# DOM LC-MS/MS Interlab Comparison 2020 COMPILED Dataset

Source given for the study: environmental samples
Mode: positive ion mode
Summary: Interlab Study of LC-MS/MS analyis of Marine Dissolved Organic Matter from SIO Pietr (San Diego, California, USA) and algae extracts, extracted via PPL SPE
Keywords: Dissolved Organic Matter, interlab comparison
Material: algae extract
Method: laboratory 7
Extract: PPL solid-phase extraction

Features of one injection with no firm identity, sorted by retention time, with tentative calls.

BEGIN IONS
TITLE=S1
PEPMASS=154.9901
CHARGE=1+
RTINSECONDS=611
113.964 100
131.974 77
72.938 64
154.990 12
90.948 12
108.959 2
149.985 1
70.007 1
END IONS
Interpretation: Likely inorganic or metal-containing ion. Estimated probability 0.80.

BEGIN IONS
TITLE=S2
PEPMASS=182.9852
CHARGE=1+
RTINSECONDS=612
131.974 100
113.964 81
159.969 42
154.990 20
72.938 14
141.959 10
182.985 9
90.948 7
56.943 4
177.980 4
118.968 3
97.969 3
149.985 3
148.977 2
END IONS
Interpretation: Likely inorganic or metal-containing ion. Estimated probability 0.80.

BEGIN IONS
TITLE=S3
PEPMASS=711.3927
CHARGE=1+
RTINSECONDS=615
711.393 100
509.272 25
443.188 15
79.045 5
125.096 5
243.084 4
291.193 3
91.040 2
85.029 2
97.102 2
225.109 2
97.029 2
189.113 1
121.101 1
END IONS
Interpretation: Likely formula C35H60O13 ([M+Na]+, ion C35H60NaO13+). This scan alone may not settle the call. Estimated probability 0.84.
Assigned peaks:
m/z 85.029 C4H5O2+
m/z 91.040 C3H7O3+
m/z 97.029 C5H5O2+
m/z 97.102 C7H13+
m/z 121.101 C9H13+
m/z 125.096 C8H13O+
m/z 189.113 C9H17O4+
m/z 225.109 C10H18NaO4+
m/z 243.084 C9H16NaO6+
m/z 509.272 C25H42NaO9+
m/z 711.393 precursor

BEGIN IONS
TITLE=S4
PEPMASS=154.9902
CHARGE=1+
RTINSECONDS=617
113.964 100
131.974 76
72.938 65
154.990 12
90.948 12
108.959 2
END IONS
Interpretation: Likely inorganic or metal-containing ion. Estimated probability 0.80.

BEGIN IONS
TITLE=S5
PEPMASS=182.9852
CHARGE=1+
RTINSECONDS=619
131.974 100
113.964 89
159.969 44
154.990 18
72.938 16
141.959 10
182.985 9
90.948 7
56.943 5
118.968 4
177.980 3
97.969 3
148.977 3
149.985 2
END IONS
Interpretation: Likely inorganic or metal-containing ion. Estimated probability 0.80.

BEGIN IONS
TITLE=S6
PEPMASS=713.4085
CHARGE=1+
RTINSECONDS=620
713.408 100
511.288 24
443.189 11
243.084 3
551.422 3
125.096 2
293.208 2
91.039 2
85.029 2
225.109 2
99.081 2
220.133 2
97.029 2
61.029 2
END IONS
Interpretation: Likely formula C35H62O13 ([M+Na]+, ion C35H62NaO13+). Estimated probability 0.80.
Assigned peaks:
m/z 61.029 C2H5O2+
m/z 85.029 C4H5O2+
m/z 91.039 C3H7O3+
m/z 97.029 C5H5O2+
m/z 99.081 C6H11O+
m/z 125.096 C8H13O+
m/z 243.084 C9H16NaO6+
m/z 443.189 C19H32NaO10+
m/z 511.288 C25H44NaO9+
m/z 713.408 precursor

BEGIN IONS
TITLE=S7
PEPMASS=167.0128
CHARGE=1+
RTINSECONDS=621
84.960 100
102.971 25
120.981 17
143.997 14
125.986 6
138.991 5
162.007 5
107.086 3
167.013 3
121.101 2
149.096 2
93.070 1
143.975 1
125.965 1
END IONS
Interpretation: Likely inorganic or metal-containing ion. Estimated probability 0.80.

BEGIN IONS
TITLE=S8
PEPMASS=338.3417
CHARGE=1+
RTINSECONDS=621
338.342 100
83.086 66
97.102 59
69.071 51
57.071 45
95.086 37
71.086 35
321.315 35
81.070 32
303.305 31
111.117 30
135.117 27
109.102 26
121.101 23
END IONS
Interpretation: Likely formula C22H43NO ([M+H]+, ion C22H44NO+). Estimated probability 0.95.
Assigned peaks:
m/z 57.071 C4H9+
m/z 69.071 C5H9+
m/z 71.086 C5H11+
m/z 81.070 C6H9+
m/z 83.086 C6H11+
m/z 95.086 C7H11+
m/z 97.102 C7H13+
m/z 109.102 C8H13+
m/z 111.117 C8H15+
m/z 121.101 C9H13+
m/z 135.117 C10H15+
m/z 303.305 C22H39+
m/z 321.315 C22H41O+
m/z 338.342 precursor

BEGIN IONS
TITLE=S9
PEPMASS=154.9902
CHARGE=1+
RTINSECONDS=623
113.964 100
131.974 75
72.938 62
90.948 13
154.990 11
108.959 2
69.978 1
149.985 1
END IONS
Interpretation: Likely inorganic or metal-containing ion. Estimated probability 0.80.

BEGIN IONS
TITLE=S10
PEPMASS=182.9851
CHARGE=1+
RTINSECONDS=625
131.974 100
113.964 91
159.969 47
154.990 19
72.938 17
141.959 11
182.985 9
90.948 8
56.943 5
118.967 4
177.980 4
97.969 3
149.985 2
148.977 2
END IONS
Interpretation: Likely inorganic or metal-containing ion. Estimated probability 0.80.

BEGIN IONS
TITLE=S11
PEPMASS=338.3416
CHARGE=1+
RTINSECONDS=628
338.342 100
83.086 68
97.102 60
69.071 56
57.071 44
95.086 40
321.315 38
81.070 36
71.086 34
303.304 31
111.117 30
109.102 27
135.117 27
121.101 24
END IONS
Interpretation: Likely formula C22H43NO ([M+H]+, ion C22H44NO+). Likely class: Fatty Acyls. Estimated probability 0.95.
Assigned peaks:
m/z 57.071 C4H9+
m/z 69.071 C5H9+
m/z 71.086 C5H11+
m/z 81.070 C6H9+
m/z 83.086 C6H11+
m/z 95.086 C7H11+
m/z 97.102 C7H13+
m/z 109.102 C8H13+
m/z 111.117 C8H15+
m/z 121.101 C9H13+
m/z 135.117 C10H15+
m/z 303.304 C22H39+
m/z 338.342 precursor

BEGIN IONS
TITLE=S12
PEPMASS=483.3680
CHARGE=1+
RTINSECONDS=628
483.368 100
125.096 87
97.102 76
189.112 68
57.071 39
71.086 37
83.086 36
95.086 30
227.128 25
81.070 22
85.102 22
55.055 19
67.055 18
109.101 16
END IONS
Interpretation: Tentative formulas, best first: C28H51O6+ 0.86. The first would be C28H50O6 as [M+H]+. Under C28H51O6+: assigned ions: 227.128 C12H19O4+, 189.112 C9H17O4+, 125.096 C8H13O+, 109.101 C8H13+, 97.102 C7H13+, 95.086 C7H11+, 85.102 C6H13+, 83.086 C6H11+, 81.070 C6H9+, 71.086 C5H11+, 67.055 C5H7+, 57.071 C4H9+, 55.055 C4H7+. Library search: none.

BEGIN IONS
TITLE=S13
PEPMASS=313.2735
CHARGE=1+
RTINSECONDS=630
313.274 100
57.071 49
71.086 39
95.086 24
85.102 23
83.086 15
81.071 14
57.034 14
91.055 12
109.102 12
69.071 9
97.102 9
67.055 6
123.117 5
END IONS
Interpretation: Likely the lipid MG 16:0 (C19H38O4, [M+H-H2O]+). Estimated probability 0.84.
Assigned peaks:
m/z 57.034 C3H5O+
m/z 57.071 C4H9+
m/z 67.055 C5H7+
m/z 69.071 C5H9+
m/z 71.086 C5H11+
m/z 81.071 C6H9+
m/z 83.086 C6H11+
m/z 85.102 C6H13+
m/z 91.055 C7H7+
m/z 95.086 C7H11+
m/z 97.102 C7H13+
m/z 109.102 C8H13+
m/z 123.117 C9H15+
m/z 313.274 precursor

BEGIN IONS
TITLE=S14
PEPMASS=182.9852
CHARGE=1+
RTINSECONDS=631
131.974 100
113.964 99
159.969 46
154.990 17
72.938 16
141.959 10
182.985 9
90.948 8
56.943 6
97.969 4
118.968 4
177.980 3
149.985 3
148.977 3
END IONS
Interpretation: Likely inorganic or metal-containing ion. Estimated probability 0.80.

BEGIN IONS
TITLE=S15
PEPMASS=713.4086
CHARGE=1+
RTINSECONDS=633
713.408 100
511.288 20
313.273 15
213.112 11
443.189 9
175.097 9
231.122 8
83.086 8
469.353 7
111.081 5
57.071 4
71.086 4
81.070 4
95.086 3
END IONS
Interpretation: Likely formula C35H62O13 ([M+Na]+, ion C35H62NaO13+). This scan alone may not settle the call. Estimated probability 0.73.
Assigned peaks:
m/z 57.071 C4H9+
m/z 71.086 C5H11+
m/z 81.070 C6H9+
m/z 83.086 C6H11+
m/z 95.086 C7H11+
m/z 111.081 C7H11O+
m/z 175.097 C8H15O4+
m/z 213.112 C11H17O4+
m/z 443.189 C19H32NaO10+
m/z 469.353 C27H49O6+
m/z 511.288 C25H44NaO9+
m/z 713.408 precursor
